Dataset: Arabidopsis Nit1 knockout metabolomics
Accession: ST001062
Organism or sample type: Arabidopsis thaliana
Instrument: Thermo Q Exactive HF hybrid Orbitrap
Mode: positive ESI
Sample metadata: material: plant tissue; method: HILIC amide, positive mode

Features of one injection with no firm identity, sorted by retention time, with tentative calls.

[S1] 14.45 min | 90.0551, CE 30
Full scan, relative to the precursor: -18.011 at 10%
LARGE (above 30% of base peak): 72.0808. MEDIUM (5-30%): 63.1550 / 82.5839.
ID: The ion is C3H8NO2+. This scan alone may not settle the call. Much of the strong signal is not assigned to this ion.

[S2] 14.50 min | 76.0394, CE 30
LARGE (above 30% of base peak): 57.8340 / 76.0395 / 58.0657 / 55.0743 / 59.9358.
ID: Tentative composition C2H6NO2+. Much of the strong signal is not assigned to this ion.

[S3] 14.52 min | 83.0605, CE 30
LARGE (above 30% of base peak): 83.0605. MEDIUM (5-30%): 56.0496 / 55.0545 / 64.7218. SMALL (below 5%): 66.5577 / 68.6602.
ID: Likely formula C4H6N2 ([M+H]+, ion C4H7N2+).

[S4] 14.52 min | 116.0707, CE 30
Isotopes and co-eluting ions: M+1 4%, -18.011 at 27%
LARGE (above 30% of base peak): 70.0653 [C4H8N+ (loss of CH2O2)]. MEDIUM (5-30%): 116.0710 [precursor]. SMALL (below 5%): 74.0960 / 50.3010 / 68.5788 / 61.3357.
ID: [M+H]+ of C5H9NO2; probably Proline, O=C(O)C1CCCN1 or a near isomer. Confidence 0.78.
Ranked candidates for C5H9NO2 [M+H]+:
  0.39 Proline, O=C(O)C1CCCN1
  0.03 2-(prop-1-enylamino)acetic acid, CC=CNCC(=O)O
  0.58 not listed

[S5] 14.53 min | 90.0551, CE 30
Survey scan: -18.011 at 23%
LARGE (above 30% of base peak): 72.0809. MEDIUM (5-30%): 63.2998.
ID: The ion is C3H8NO2+. This scan alone may not settle the call. Much of the strong signal is not assigned to this ion.

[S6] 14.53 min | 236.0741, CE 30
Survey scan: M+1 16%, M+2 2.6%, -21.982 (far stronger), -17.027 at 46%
LARGE (above 30% of base peak): 219.0474 [C12H11O2S+ (loss of NH3)] / 217.2748. MEDIUM (5-30%): 141.0004 [C6H5O2S+ (loss of C6H9N)] / 71.7979 / 112.3121 / 101.3339 / 158.2226 / 119.1675 / 166.6377.
ID: [M+NH4]+ of C12H10O2S; probably Diphenylsulfone, O=S(=O)(c1ccccc1)c1ccccc1 or a near isomer. Confidence 0.80.
Ranked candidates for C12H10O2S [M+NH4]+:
  0.49 Diphenylsulfone, O=S(=O)(c1ccccc1)c1ccccc1
  0.51 not listed

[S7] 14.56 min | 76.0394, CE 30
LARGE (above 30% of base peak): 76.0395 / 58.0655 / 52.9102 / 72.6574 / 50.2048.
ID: Tentative composition C2H6NO2+. This scan alone may not settle the call. Much of the strong signal is not assigned to this ion.

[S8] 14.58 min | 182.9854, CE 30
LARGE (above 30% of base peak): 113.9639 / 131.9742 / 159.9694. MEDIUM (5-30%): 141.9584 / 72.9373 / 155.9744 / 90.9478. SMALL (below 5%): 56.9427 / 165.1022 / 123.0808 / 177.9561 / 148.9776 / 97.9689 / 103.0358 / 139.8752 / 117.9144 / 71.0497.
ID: Reads as inorganic or metal-containing ion. Confidence 0.80.

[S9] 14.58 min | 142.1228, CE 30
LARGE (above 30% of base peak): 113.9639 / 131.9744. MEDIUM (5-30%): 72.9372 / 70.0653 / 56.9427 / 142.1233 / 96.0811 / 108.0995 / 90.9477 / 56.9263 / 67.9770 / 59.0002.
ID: Tentative composition C8H16NO+. May be an in-source fragment. Much of the strong signal is not assigned to this ion. The spectrum may be mixed.

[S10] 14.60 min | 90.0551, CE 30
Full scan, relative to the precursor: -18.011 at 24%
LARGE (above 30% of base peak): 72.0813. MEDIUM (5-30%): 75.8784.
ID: The ion is C3H8NO2+. This scan alone may not settle the call. Much of the strong signal is not assigned to this ion.

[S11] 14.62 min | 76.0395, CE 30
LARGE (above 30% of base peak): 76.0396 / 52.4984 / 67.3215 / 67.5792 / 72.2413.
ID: Tentative composition C2H6NO2+. This scan alone may not settle the call. Much of the strong signal is not assigned to this ion.

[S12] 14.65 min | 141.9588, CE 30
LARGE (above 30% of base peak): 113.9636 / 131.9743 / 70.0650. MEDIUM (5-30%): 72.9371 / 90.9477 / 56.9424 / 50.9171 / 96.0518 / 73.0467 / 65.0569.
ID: Reads as inorganic or metal-containing ion. Confidence 0.80. The spectrum may be mixed.

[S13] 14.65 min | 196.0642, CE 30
LARGE (above 30% of base peak): 196.0647 [precursor] / 84.0445 [C4H6NO+ (loss of C2H8O3S)]. MEDIUM (5-30%): 95.0856 / 81.0699 [C6H9+ (loss of H5NO4S)].
ID: Likely MES, O=S(=O)(O)CCN1CCOCC1 (C6H13NO4S, [M+H]+). This scan alone may not settle the call. Confidence 0.88. The spectrum may be mixed.
Ranked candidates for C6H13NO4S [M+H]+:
  0.88 MES, O=S(=O)(O)CCN1CCOCC1
  0.12 not listed

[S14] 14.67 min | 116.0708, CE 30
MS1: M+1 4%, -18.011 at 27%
LARGE (above 30% of base peak): 70.0653 [C4H8N+ (loss of CH2O2)]. MEDIUM (5-30%): 116.0708 [precursor]. SMALL (below 5%): 60.9513 / 64.8958 / 67.0612.
ID: Likely formula C5H9NO2 ([M+H]+, ion C5H10NO2+). Confidence 0.78.
Ranked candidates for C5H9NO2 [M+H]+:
  0.36 Proline, O=C(O)C1CCCN1
  0.64 not listed

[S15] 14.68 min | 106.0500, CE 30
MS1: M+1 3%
LARGE (above 30% of base peak): 60.0447 [C2H6NO+ (loss of CH2O2)]. MEDIUM (5-30%): 64.9275 / 88.0393 [C3H6NO2+ (loss of H2O)] / 106.0497 [precursor].
ID: Tentatively SERINE, NC(CO)C(=O)O (C3H7NO3, [M+H]+). Class: Carboxylic acids and derivatives. Confidence 0.62.
Ranked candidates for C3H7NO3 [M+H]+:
  0.62 SERINE, NC(CO)C(=O)O
  0.38 not listed
